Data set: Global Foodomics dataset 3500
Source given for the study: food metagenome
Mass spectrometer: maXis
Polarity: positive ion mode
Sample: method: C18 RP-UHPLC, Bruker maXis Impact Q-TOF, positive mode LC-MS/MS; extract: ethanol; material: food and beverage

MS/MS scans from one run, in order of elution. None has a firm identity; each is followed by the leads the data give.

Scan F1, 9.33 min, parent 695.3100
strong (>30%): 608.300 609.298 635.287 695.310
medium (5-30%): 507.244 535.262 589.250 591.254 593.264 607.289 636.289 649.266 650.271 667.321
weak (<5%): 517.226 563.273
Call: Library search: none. Formula: undetermined. Losses from the precursor: C2H6O to 649.266, C2H4O2 to 635.287.

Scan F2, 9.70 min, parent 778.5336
strong (>30%): 146.980 184.073 [C5H15NO4P+] 595.472 [C39H63O4+] 596.468 [C38H62NO4+] 719.465 [C41H68O8P+ loss of C3H9N] 778.536 [C44H77NO8P+ precursor]
medium (5-30%): 164.990 573.488 [C37H65O4+] 574.499 597.480 643.300 720.467 721.464 [C40H68NO8P+•]
weak (<5%): 81.069 [C6H9+] 86.097 125.003 147.988
Call: Tentative composition C44H77NO8P+. This scan alone may not settle the call. Estimated probability 0.74.

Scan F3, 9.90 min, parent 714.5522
strong (>30%): 262.252 [C18H32N+]
medium (5-30%): 250.252 [C17H32N+] 263.256 272.258 [C16H34NO2+] 280.263 [C18H34NO+] 504.478 [C33H62NO2+] 516.478 [C34H62NO2+] 517.481 518.491 [C34H64NO2+] 534.489 [C34H64NO3+] 535.491 696.541 [C40H74NO8+ loss of H2O]
weak (<5%): 233.227 [C17H29+] 245.226 697.546
Call: A weak lead: HexCer 34:2;O3, C40H75NO9, [M+H]+. Estimated probability 0.53.

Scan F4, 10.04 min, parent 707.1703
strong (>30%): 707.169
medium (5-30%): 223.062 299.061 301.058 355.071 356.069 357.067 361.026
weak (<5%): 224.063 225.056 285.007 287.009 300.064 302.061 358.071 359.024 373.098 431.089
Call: Reads as siloxane background ion. This scan alone may not settle the call. Estimated probability 0.93.

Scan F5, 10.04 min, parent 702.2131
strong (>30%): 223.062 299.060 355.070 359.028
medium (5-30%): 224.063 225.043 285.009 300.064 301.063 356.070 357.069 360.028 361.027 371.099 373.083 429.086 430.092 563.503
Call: Reads as siloxane background ion. Estimated probability 0.95.

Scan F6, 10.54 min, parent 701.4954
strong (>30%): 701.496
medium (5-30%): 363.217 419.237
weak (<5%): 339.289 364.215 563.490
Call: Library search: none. Ranked ion formulas (unconfirmed): C40H70NaO8+ (100% of fragment height).

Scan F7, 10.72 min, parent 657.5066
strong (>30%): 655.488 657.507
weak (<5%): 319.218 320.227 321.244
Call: Tentative composition C39H70NaO6+.

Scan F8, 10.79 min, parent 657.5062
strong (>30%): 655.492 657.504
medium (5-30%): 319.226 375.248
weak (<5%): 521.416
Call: The ion is C39H70NaO6+.

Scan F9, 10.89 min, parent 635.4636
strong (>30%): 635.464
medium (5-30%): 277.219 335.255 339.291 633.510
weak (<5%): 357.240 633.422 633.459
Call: Tentative composition C39H64NaO5+.

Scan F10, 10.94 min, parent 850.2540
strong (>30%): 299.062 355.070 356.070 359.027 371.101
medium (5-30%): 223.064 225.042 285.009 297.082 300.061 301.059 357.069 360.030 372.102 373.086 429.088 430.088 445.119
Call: Reads as siloxane background ion. Estimated probability 0.95.

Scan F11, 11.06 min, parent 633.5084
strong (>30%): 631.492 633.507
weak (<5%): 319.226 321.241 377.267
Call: Tentative composition C37H70NaO6+.

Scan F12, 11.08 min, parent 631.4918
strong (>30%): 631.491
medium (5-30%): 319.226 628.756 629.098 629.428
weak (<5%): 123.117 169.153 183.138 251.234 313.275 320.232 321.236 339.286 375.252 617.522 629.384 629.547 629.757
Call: The ion is C37H68NaO6+. This scan alone may not settle the call.

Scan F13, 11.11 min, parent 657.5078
strong (>30%): 657.508 [C39H70NaO6+ precursor]
medium (5-30%): 319.225
weak (<5%): 320.229 321.240 322.242 337.276 339.289 [C21H39O3+] 340.293 375.250 377.268 [C23H37O4+] 601.510
Call: Tentative composition C39H70NaO6+.

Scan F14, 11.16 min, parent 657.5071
strong (>30%): 657.507 [C39H70NaO6+ precursor]
medium (5-30%): 319.224 [C18H32NaO3+] 375.250
weak (<5%): 320.231 339.289 [C21H39O3+] 340.297 376.256
Call: Tentative composition C39H70NaO6+.

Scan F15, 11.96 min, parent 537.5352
strong (>30%): 282.279 [C18H36NO+]
medium (5-30%): 281.294 [C18H37N2+] 283.284 299.305 [C18H39N2O+]
weak (<5%): 300.312 537.539 [C34H69N2O2+ precursor]
Call: [M+H]+ of C34H68N2O2; a weak lead is N-[2-(hexadecanoylamino)ethyl]hexadecanamide, CCCCCCCCCCCCCCCC(=O)NCCNC(=O)CCCCCCCCCCCCCCC or something close to it. Likely class: Fatty Acyls. Estimated probability 0.68.
Structure candidates for C34H68N2O2 [M+H]+, most likely first: N-[2-(hexadecanoylamino)ethyl]hexadecanamide, CCCCCCCCCCCCCCCC(=O)NCCNC(=O)CCCCCCCCCCCCCCC (68%); none of these (32%)

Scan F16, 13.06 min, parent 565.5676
strong (>30%): 282.279 [C18H36NO+] 310.311 [C20H40NO+]
medium (5-30%): 281.295 [C18H37N2+] 283.281 299.302 309.323 311.315 327.334 328.339 563.390 565.567 [C36H73N2O2+ precursor]
weak (<5%): 158.964 563.363
Call: [M+H]+ of C36H72N2O2; probably N-[2-(hexadecanoylamino)ethyl]octadecanamide, CCCCCCCCCCCCCCCCCC(=O)NCCNC(=O)CCCCCCCCCCCCCCC or a near isomer. Likely class: Fatty Acyls. This scan alone may not settle the call. Estimated probability 0.71.
Structure candidates for C36H72N2O2 [M+H]+, most likely first: N-[2-(hexadecanoylamino)ethyl]octadecanamide, CCCCCCCCCCCCCCCCCC(=O)NCCNC(=O)CCCCCCCCCCCCCCC (71%); none of these (29%)

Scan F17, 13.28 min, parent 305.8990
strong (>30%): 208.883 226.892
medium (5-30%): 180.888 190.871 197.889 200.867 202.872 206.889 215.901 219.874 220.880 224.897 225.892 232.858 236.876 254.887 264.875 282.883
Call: Reads as inorganic or metal-containing ion. Estimated probability 0.80.
